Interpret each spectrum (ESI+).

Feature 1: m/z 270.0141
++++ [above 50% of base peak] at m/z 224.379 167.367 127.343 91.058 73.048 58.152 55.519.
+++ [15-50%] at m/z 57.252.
Reads as siloxane background ion. Elutes at 15.6 min.

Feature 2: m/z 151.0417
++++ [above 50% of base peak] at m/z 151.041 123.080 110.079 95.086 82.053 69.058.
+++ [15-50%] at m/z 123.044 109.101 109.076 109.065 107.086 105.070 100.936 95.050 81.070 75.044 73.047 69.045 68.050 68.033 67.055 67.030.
By mass alone: 75.044 C3H7O2+. Elutes at 15.4 min.

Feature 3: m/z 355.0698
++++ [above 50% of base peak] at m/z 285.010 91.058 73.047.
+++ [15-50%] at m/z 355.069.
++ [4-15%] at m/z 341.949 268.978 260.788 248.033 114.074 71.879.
Reads as siloxane background ion. Elutes at 14.7 min.

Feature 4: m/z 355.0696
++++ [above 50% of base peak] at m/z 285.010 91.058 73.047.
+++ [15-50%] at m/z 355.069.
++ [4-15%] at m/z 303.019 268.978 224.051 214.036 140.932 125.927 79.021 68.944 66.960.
Reads as siloxane background ion. Elutes at 15.2 min.

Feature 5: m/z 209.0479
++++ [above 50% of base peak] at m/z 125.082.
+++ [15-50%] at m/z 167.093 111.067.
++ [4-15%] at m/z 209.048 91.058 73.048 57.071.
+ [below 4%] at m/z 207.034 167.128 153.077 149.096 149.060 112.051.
By mass alone: 111.067 C4H7N4+. Elutes at 15.3 min.

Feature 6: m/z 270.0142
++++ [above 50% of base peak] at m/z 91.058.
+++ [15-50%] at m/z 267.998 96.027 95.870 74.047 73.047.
Reads as siloxane background ion. This scan alone may not settle the call. Elutes at 15.3 min.

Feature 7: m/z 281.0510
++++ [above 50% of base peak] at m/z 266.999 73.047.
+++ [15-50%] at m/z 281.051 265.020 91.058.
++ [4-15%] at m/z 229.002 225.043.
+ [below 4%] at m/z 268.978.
Reads as siloxane background ion. Elutes at 15.0 min.

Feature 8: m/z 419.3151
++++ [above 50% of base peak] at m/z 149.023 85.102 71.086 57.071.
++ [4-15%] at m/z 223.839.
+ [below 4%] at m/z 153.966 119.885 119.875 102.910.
C26H43O4+; most likely C26H42O4 as [M+H]+. No structure assigned. Class: Benzene and substituted derivatives. Elutes at 15.1 min.
Structure candidates for C26H42O4 [M+H]+, most likely first: Diisononyl phthalate, CC(C)CCCCCCOC(=O)c1ccccc1C(=O)OCCCCCCC(C)C: 30% | Bis(3,5,5-trimethylhexyl) phthalate, CC(CCOC(=O)c1ccccc1C(=O)OCCC(C)CC(C)(C)C)CC(C)(C)C: 5% | bis(2,4-dimethylheptyl) benzene-1,2-dicarboxylate, CCCC(C)CC(C)COC(=O)c1ccccc1C(=O)OCC(C)CC(C)CCC: 3% | not listed: 62%

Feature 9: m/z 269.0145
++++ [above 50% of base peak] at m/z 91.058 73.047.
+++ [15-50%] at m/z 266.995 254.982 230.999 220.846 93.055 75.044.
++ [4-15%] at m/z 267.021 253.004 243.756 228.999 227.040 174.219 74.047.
No annotation. Elutes at 15.4 min.

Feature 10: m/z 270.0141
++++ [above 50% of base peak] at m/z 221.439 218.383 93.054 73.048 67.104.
Reads as siloxane background ion. Elutes at 15.2 min.

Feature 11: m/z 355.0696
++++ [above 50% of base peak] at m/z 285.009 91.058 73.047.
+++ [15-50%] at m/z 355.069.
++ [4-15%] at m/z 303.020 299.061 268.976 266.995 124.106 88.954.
Reads as siloxane background ion. Elutes at 15.7 min.

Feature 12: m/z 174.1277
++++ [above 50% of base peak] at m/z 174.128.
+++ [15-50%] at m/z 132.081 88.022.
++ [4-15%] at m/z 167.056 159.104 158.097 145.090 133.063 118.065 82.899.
Losses from the precursor: C3H6 to 132.081, C4H8 to 118.065. Main product ions: 158.097 C11H12N+, 132.081 C9H10N+, 118.065 C8H8N+. Tentatively 2,2,4-Trimethyl-1,2-dihydroquinoline, CC1=CC(C)(C)Nc2ccccc21 (C12H15N, [M+H]+). Elutes at 15.6 min.
Structure candidates for C12H15N [M+H]+, most likely first: 2,2,4-Trimethyl-1,2-dihydroquinoline, CC1=CC(C)(C)Nc2ccccc21: 62% | not listed: 38%

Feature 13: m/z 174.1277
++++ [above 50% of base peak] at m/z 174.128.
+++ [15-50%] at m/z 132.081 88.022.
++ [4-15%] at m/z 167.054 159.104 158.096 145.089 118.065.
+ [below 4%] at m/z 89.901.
Losses from the precursor: C3H6 to 132.081, C4H8 to 118.065. Fragment formulas: 158.096 C11H12N+, 132.081 C9H10N+, 118.065 C8H8N+. Tentatively 2,2,4-Trimethyl-1,2-dihydroquinoline, CC1=CC(C)(C)Nc2ccccc21 (C12H15N, [M+H]+). Elutes at 15.2 min.
Structure candidates for C12H15N [M+H]+, most likely first: 2,2,4-Trimethyl-1,2-dihydroquinoline, CC1=CC(C)(C)Nc2ccccc21: 62% | not listed: 38%

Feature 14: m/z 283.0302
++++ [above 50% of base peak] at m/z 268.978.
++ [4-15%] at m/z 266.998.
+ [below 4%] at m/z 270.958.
Reads as inorganic or metal-containing ion. Elutes at 15.1 min.

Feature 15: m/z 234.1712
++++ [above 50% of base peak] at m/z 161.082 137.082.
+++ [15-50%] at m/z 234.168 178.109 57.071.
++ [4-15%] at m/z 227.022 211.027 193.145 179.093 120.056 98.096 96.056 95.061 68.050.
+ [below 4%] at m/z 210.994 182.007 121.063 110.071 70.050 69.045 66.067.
Losses from the precursor: C4H8 to 178.109. Main product ions: 178.109 C8H12N5+, 161.082 C8H9N4+, 137.082 C6H9N4+, 57.071 C4H9+. C12H20N5+; most likely C12H19N5 as [M+H]+. No structure assigned. Elutes at 14.9 min.

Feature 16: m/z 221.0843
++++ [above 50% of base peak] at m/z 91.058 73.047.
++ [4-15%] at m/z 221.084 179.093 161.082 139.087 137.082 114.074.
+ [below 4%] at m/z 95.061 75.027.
Reads as metal adduct ion. Elutes at 14.9 min.

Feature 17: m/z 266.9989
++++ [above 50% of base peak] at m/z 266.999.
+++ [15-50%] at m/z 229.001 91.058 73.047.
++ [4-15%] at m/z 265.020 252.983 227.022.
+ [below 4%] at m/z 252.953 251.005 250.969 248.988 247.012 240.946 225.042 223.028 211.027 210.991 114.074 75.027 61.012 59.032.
Reads as metal adduct ion. Elutes at 15.2 min.

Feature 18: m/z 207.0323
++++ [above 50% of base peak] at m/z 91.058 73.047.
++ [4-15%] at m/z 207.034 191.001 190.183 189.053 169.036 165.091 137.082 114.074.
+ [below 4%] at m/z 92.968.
Reads as metal adduct ion. Elutes at 15.1 min.

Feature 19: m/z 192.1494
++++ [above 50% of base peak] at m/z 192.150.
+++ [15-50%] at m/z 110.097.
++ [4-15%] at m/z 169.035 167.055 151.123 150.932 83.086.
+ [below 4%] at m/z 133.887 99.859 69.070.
Assigned ions: 151.123 C9H15N2+, 110.097 C7H12N+, 83.086 C6H11+, 69.070 C5H9+. Ion formula probably C11H18N3+. Elutes at 14.8 min.
Structure candidates for C11H17N3 [M+H]+, most likely first: 2-cyclohexyl-4,6-dimethyl-1,3,5-triazine, Cc1nc(C)nc(C2CCCCC2)n1: 14% | not listed: 86%

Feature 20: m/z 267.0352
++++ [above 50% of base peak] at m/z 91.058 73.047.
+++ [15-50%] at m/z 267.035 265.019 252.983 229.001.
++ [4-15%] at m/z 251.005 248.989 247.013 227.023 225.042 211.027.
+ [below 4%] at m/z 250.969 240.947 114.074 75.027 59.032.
Reads as metal adduct ion. This scan alone may not settle the call. Elutes at 15.5 min.

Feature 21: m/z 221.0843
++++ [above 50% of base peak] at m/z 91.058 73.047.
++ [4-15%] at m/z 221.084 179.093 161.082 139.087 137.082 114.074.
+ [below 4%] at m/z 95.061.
Reads as metal adduct ion. Elutes at 15.4 min.

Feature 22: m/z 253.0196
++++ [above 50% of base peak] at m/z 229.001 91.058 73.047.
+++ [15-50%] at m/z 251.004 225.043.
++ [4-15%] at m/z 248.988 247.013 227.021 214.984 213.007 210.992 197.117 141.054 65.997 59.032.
Likely iron adduct ion: FeC7H17O4S+. Elutes at 15.1 min.

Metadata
Source given for the study: environmental samples
MS platform: Q Exactive HF
Preparation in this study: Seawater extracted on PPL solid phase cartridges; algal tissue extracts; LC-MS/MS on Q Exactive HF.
This injection: extract: PPL solid phase extraction; setting: kelp forest site 1; water position: Mid_water; material: seawater dissolved organic matter
Study: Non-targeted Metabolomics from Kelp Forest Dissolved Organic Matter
